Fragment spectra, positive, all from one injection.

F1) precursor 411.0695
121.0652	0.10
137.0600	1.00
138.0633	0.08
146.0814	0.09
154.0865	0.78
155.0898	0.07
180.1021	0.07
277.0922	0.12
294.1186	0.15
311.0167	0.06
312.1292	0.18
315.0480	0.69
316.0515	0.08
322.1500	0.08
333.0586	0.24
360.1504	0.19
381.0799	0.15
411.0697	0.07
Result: Low-mass fragments fit 146.0814 C6H12NO3+. No formula scored well. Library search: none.

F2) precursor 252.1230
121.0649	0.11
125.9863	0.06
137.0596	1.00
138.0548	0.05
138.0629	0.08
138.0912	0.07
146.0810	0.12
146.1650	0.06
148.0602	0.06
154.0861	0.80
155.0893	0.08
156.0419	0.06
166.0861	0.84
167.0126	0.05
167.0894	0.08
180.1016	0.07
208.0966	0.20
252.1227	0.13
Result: Tentative composition C13H18NO4+.

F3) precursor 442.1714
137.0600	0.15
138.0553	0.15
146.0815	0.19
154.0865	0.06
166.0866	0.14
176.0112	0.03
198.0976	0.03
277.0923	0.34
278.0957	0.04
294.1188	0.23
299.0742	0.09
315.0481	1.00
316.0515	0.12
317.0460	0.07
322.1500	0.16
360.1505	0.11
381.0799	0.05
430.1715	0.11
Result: Tentative composition C20H28NO10+. This scan alone may not settle the call.
Peaks:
  137.0600 = C8H9O2+
  138.0553 = C7H8NO2+
  146.0815 = C6H12NO3+
  154.0865 = C8H12NO2+
  166.0866 = C9H12NO2+
  277.0923 = C11H17O8+
  294.1188 = C11H20NO8+
  322.1500 = C13H24NO8+

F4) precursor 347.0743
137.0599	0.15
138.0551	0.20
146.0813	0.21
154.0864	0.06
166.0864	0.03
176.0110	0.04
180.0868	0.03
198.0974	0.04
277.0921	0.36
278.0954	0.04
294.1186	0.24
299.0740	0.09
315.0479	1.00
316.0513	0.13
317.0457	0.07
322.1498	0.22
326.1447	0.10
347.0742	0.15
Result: C12H20KO9+; most likely C12H20O9 as [M+K]+. No structure assigned. This ion alone may not settle the call.
Peaks:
  137.0599 = C8H9O2+
  277.0921 = C11H17O8+ (CH3KO lost)
  315.0479 = C11H16KO8+ (CH4O lost)

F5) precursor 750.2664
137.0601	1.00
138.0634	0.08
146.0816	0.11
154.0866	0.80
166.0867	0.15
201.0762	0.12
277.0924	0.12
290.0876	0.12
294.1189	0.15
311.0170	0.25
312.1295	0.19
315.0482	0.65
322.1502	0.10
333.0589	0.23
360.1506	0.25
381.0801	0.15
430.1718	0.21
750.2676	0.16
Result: Low-mass fragments fit 146.0816 C6H12NO3+. Formula candidates: C41H40N3O11+ (97% of fragment height). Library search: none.

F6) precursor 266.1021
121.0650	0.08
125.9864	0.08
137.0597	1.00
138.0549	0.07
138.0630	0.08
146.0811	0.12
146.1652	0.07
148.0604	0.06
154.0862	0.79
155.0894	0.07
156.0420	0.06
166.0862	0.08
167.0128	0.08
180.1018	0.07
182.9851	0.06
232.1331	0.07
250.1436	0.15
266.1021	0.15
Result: Tentative composition C13H16NO5+. This scan alone may not settle the call.
Peaks:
  121.0650 = C8H9O+
  137.0597 = C8H9O2+
  138.0549 = C7H8NO2+
  146.0811 = C6H12NO3+
  148.0604 = C5H10NO4+
  154.0862 = C8H12NO2+
  166.0862 = C9H12NO2+
  266.1021 = precursor

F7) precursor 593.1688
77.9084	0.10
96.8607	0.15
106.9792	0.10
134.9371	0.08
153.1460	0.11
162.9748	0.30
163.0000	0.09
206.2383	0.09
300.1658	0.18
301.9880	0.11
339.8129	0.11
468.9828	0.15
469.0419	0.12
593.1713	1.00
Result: Composition C22H34NaO17+; not identified further. This ion alone may not settle the call.

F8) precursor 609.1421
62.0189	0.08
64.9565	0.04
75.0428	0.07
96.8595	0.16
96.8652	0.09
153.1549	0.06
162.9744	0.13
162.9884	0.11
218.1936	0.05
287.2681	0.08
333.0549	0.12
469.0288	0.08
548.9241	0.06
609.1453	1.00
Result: Composition C22H34KO17+; not identified further. This ion alone may not settle the call.

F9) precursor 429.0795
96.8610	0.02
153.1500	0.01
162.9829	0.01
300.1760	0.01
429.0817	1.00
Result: Tentative composition C16H22KO11+. This ion alone may not settle the call.

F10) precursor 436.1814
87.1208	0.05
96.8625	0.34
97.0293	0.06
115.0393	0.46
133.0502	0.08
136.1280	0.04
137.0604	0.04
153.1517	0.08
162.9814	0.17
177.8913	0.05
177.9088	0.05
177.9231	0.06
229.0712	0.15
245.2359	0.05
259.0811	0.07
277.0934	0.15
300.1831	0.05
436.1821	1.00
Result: Low-mass fragments fit 115.0393 C5H7O3+, 97.0293 C5H5O2+. No formula scored well. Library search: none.

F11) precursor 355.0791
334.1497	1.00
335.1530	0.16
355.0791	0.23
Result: Composition C14H20KO8+; not identified further. This ion alone may not settle the call. Much of the strong signal is not assigned to this ion.

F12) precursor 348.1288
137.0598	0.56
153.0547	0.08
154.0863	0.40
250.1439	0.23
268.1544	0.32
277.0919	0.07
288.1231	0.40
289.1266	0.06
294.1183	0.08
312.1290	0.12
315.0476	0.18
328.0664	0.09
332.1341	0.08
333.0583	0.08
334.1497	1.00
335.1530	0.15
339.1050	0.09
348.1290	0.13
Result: Composition C14H22NO9+; not identified further. This scan alone may not settle the call.

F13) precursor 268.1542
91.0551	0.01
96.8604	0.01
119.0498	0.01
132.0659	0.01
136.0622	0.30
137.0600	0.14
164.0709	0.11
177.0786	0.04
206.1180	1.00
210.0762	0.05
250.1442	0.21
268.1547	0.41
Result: Tentative composition C14H22NO4+.
Peaks:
  136.0622 = C4H10NO4+
  137.0600 = C8H9O2+
  164.0709 = C9H10NO2+
  206.1180 = C12H16NO2+ (C2H6O2 lost)
  210.0762 = C10H12NO4+ (C4H10 lost)
  250.1442 = C14H20NO3+ (H2O lost)
  268.1547 = precursor

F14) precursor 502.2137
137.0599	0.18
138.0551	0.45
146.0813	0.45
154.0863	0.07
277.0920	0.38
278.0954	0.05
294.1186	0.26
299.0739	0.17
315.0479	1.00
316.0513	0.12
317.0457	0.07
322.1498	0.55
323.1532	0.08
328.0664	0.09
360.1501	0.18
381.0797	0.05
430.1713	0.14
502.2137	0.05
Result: Composition C19H36NO14+; not identified further. This scan alone may not settle the call.

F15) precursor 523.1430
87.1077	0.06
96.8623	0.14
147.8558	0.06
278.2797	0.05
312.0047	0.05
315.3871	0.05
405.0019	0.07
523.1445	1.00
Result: Composition C19H32KO14+; not identified further. This ion alone may not settle the call.

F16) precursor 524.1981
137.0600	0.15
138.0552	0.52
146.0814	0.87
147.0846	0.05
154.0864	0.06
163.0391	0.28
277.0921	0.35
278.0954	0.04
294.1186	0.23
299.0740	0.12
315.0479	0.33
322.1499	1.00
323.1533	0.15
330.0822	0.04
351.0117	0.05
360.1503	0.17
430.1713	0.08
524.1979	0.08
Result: Tentative composition C21H34NO14+. This ion alone may not settle the call.
Peaks:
  137.0600 = C8H9O2+
  138.0552 = C7H8NO2+
  146.0814 = C6H12NO3+
  154.0864 = C8H12NO2+
  163.0391 = C9H7O3+
  277.0921 = C11H17O8+
  294.1186 = C11H20NO8+
  322.1499 = C13H24NO8+
  330.0822 = C13H16NO9+
  360.1503 = C12H26NO11+
  430.1713 = C19H28NO10+ (C2H6O4 lost)
  524.1979 = precursor

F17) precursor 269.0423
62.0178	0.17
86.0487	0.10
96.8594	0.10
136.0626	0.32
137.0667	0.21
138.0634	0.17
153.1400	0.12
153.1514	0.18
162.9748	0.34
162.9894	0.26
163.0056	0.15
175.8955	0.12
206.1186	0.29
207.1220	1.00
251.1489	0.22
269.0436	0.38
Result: No formula scored well. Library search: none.

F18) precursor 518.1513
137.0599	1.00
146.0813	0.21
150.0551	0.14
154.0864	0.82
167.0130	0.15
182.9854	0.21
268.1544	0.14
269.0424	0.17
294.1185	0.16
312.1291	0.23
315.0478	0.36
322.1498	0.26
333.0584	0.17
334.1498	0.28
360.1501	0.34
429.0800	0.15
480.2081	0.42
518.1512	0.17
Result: Composition C21H28NO14+; not identified further. This scan alone may not settle the call.

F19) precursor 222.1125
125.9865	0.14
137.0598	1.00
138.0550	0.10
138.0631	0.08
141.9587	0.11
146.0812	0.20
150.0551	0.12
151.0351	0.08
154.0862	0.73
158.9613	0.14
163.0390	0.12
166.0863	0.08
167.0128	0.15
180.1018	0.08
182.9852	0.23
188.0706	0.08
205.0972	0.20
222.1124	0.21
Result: C12H16NO3+; most likely C12H15NO3 as [M+H]+. No structure assigned. Class: Phenols.
Structure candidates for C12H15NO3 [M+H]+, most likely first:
  19% N-[2-(3,4-dihydroxyphenyl)ethyl]cyclopropanecarboxamide, O=C(NCCc1ccc(O)c(O)c1)C1CC1
  81% something else
Peaks:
  137.0598 = C8H9O2+ (C4H7NO lost)
  138.0550 = C7H8NO2+ (C5H8O lost)
  146.0812 = C6H12NO3+ (C6H4 lost)
  150.0551 = C8H8NO2+ (C4H8O lost)
  154.0862 = C8H12NO2+ (C4H4O lost)
  163.0390 = C9H7O3+ (C3H9N lost)
  166.0863 = C9H12NO2+ (C3H4O lost)
  222.1124 = precursor

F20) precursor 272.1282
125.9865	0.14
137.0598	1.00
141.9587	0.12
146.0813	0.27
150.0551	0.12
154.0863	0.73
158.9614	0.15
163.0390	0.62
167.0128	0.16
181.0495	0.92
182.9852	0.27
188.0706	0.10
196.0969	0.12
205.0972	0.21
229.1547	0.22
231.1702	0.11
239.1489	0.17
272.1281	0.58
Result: C16H18NO3+; most likely C16H17NO3 as [M+H]+. No structure assigned.
Structure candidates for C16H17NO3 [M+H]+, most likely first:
  22% N-[2-(3,4-dihydroxyphenyl)ethyl]-2-phenylacetamide, O=C(Cc1ccccc1)NCCc1ccc(O)c(O)c1
  7% N-[(4-hydroxy-3-methoxyphenyl)methyl]-4-methylbenzamide, COc1cc(CNC(=O)c2ccc(C)cc2)ccc1O
  71% something else
Peaks:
  137.0598 = C8H9O2+
  146.0813 = C6H12NO3+
  150.0551 = C8H8NO2+
  154.0863 = C8H12NO2+
  163.0390 = C9H7O3+
  188.0706 = C11H10NO2+ (C5H8O lost)
  196.0969 = C10H14NO3+ (C6H4 lost)
  272.1281 = precursor

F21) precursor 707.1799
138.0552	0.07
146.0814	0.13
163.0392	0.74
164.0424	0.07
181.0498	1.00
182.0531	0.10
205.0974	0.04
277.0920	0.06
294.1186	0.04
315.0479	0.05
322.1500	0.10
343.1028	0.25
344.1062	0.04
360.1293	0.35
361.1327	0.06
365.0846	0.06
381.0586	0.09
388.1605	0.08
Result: Composition C30H36NaO18+; not identified further. This scan alone may not settle the call.
Peaks:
  163.0392 = C9H7O3+
  181.0498 = C9H9O4+
  315.0479 = C14H12NaO7+
  365.0846 = C15H18NaO9+
  381.0586 = C18H14NaO8+

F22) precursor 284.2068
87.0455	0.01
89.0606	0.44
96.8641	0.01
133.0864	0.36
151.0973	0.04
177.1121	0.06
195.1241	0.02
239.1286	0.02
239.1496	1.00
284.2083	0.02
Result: [M+NH4]+ of C12H26O6; best candidate, uncertain: 3,6,9,12,15-Pentaoxaheptadecan-1-ol, CCOCCOCCOCCOCCOCCO. Class: Organooxygen compounds.
Structure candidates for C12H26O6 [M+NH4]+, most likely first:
  55% 3,6,9,12,15-Pentaoxaheptadecan-1-ol, CCOCCOCCOCCOCCOCCO
  45% something else
Peaks:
  89.0606 = C4H9O2+
  133.0864 = C6H13O3+
  239.1496 = C10H23O6+ (C2H7N lost)
  284.2083 = precursor

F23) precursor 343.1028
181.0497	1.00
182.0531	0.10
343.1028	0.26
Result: Tentatively Caffeic acid hexoside, O=C(C=Cc1ccc(O)c(O)c1)OC1OC(CO)C(O)C(O)C1O or a related isomer (C15H18O9, [M+H]+). Class: Cinnamic acids and derivatives. This scan alone may not settle the call.
Structure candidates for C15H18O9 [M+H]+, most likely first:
  55% Caffeic acid hexoside, O=C(C=Cc1ccc(O)c(O)c1)OC1OC(CO)C(O)C(O)C1O
  3% Caffeic acid 3-glucoside, O=C(O)C=Cc1ccc(O)c(OC2OC(CO)C(O)C(O)C2O)c1
  42% something else
Peaks:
  181.0497 = C9H9O4+
  343.1028 = precursor

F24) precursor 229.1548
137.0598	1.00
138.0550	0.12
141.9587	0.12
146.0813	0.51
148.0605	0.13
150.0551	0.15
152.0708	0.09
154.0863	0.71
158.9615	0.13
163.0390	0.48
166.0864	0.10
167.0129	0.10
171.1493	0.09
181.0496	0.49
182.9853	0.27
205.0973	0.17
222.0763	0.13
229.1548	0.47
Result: Tentative composition C11H21N2O3+.
Peaks:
  137.0598 = C8H9O2+ (C3H12N2O lost)
  146.0813 = C6H12NO3+ (C5H9N lost)
  152.0708 = C8H10NO2+ (C3H11NO lost)
  154.0863 = C8H12NO2+ (C3H9NO lost)
  166.0864 = C9H12NO2+ (C2H9NO lost)
  171.1493 = C9H19N2O+ (C2H2O2 lost)
  229.1548 = precursor

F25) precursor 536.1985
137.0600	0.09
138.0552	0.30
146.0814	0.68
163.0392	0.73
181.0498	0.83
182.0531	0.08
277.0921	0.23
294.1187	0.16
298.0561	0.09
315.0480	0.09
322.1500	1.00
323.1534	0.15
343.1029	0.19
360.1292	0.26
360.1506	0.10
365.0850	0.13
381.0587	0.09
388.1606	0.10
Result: Tentative composition C22H34NO14+.
Peaks:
  137.0600 = C8H9O2+
  163.0392 = C9H7O3+
  181.0498 = C9H9O4+
  277.0921 = C11H17O8+
  294.1187 = C11H20NO8+
  298.0561 = C12H12NO8+
  322.1500 = C13H24NO8+
  343.1029 = C15H19O9+
  360.1292 = C15H22NO9+
  360.1506 = C12H26NO11+
  388.1606 = C17H26NO9+
